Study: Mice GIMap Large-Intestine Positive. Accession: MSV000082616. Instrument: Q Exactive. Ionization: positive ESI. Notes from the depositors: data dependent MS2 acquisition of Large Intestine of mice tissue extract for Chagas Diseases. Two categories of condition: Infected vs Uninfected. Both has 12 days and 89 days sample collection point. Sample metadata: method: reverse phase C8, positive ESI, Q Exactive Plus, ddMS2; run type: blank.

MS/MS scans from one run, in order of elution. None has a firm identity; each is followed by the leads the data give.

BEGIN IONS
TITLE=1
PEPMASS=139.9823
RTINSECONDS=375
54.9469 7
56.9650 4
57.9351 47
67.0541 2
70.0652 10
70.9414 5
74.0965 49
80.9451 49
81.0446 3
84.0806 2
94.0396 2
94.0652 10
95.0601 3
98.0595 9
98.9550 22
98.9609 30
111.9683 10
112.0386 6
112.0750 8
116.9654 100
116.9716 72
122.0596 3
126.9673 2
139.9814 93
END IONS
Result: Reads as inorganic or metal-containing ion.

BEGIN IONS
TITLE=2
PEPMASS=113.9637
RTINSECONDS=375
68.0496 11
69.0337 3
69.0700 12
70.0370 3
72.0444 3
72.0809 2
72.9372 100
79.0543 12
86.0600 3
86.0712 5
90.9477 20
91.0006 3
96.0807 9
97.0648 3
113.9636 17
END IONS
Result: Probably not a sample metabolite as such: iron adduct ion, FeC2H4NO+.

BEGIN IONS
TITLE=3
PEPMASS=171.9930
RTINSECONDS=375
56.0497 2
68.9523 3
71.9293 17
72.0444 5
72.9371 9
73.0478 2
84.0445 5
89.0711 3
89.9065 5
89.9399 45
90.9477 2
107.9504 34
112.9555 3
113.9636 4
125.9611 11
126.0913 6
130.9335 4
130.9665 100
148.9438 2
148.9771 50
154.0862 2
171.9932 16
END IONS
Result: Reads as inorganic or metal-containing ion.

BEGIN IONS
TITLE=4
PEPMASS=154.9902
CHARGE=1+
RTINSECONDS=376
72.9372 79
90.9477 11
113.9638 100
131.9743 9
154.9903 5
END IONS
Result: Reads as inorganic or metal-containing ion.

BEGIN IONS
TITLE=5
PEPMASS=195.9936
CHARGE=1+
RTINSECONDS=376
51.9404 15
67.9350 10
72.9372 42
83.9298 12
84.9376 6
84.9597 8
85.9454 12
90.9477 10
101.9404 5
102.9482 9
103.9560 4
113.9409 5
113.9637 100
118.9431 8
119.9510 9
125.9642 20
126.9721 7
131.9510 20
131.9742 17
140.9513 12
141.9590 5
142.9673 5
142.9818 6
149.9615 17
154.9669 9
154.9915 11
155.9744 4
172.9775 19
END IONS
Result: Reads as inorganic or metal-containing ion.

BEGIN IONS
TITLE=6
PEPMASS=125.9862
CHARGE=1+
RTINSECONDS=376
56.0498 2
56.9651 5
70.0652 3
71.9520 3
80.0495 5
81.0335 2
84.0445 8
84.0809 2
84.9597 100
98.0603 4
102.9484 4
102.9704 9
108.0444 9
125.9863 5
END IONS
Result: Probably not a sample metabolite as such: calcium adduct ion, CaC3H4NO2+.

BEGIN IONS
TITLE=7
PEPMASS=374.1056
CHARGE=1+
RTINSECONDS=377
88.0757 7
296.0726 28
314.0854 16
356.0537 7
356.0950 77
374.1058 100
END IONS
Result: [M+Na]+ of C13H21NO10; a weak lead is N-Acetyl-9-O-acetylneuraminic acid, CC(=O)NC1C(O)CC(O)(C(=O)O)OC1C(O)C(O)COC(C)=O or something close to it.
Peak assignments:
- 374.1058 = C13H21NNaO10+ (precursor)
- 356.0950 = C13H19NNaO9+ loss of H2O
- 314.0854 = C11H17NNaO8+ loss of C2H4O2
- 88.0757 = C4H10NO+
Ranked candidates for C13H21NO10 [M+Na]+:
- N-Acetyl-9-O-acetylneuraminic acid, CC(=O)NC1C(O)CC(O)(C(=O)O)OC1C(O)C(O)COC(C)=O (20%)
- 7-O-Acetyl-N-acetylneuraminic acid, CC(=O)NC1C(O)CC(O)(C(=O)O)OC1C(OC(C)=O)C(O)CO (14%)
- CC(=O)NC1C(O)CC(O)(C(=O)O)OC1C(O)C(CO)OC(C)=O (6%)
- none of these (60%)

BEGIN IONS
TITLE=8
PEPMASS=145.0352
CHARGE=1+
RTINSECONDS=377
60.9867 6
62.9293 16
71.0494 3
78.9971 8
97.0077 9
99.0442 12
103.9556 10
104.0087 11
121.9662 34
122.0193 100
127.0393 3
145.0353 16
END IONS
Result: Reads as inorganic or metal-containing ion. This scan alone may not settle the call.

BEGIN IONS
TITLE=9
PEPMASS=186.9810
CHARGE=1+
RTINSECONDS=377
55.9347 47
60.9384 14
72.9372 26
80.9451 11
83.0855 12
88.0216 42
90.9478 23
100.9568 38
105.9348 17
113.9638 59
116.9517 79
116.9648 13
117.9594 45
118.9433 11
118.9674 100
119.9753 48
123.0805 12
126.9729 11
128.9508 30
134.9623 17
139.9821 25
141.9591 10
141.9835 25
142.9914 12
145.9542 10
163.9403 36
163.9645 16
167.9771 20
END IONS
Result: Reads as inorganic or metal-containing ion.

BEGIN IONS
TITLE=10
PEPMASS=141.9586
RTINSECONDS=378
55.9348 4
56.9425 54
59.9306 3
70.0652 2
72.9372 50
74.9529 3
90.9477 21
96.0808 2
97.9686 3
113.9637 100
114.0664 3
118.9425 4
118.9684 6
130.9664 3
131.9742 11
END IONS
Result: Reads as inorganic or metal-containing ion.

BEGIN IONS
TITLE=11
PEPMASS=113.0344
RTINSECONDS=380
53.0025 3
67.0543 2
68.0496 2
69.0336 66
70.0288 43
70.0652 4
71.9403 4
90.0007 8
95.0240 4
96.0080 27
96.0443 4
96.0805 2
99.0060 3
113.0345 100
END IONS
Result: Composition C4H5N2O2+; not identified further.

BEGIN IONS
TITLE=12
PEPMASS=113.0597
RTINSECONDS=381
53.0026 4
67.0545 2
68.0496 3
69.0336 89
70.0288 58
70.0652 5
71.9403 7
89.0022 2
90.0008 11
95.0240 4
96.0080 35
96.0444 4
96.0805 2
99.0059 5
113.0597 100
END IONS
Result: Composition C6H9O2+; not identified further.

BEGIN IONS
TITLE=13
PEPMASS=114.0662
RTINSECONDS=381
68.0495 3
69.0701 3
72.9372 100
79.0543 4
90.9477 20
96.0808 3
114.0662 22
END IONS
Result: Ion formula probably C4H8N3O+. Much of the strong signal is not assigned to this ion.

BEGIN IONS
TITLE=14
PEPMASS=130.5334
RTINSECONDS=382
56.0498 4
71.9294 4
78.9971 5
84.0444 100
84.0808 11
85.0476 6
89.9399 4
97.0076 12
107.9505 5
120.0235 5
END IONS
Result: Formula: undetermined. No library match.

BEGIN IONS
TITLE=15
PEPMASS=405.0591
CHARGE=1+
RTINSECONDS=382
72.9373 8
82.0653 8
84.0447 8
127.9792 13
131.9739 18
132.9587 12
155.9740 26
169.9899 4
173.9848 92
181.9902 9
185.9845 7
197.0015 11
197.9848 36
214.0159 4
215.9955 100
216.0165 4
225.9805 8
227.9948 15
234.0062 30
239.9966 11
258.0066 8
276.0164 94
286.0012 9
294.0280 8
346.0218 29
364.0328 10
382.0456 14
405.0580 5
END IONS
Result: Precursor loses C5H7NO3 to 276.0164. Low-mass fragments fit 84.0447 C4H6NO+, 82.0653 C5H8N+. Formula: undetermined. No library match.

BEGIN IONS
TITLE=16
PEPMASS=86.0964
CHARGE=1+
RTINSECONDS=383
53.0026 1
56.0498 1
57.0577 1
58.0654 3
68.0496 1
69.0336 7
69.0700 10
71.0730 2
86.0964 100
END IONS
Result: Likely formula C5H11N ([M+H]+, ion C5H12N+).
Peak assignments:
- 86.0964 = C5H12N+ (precursor)
- 69.0700 = C5H9+ loss of NH3
- 58.0654 = C3H8N+ loss of C2H4
- 56.0498 = C3H6N+ loss of C2H6
Ranked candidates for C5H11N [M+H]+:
- pentan-3-imine, CCC(=N)CC (6%)
- pentan-2-imine, CCCC(C)=N (4%)
- none of these (90%)

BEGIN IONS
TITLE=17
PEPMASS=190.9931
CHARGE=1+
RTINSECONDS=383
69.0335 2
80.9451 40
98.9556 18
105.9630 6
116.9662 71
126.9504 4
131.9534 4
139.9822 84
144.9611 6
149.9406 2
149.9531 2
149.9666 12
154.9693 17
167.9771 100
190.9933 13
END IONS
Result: Reads as inorganic or metal-containing ion.

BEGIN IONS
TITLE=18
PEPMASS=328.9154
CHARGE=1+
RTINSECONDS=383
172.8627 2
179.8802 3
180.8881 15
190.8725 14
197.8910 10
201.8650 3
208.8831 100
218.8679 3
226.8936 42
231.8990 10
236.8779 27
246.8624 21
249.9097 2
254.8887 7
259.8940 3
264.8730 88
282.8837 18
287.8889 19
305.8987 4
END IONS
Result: Reads as inorganic or metal-containing ion.

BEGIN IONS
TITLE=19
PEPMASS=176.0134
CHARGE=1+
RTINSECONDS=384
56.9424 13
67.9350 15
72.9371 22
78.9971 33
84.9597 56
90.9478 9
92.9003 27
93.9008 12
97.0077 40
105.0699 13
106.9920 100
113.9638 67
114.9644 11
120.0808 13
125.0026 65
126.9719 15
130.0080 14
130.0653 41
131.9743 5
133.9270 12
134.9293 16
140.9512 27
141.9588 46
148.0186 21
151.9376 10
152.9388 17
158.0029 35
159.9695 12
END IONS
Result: Precursor loses H2O to 158.0029, CO to 148.0186, CH2O2 to 130.0080. Formula: undetermined. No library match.
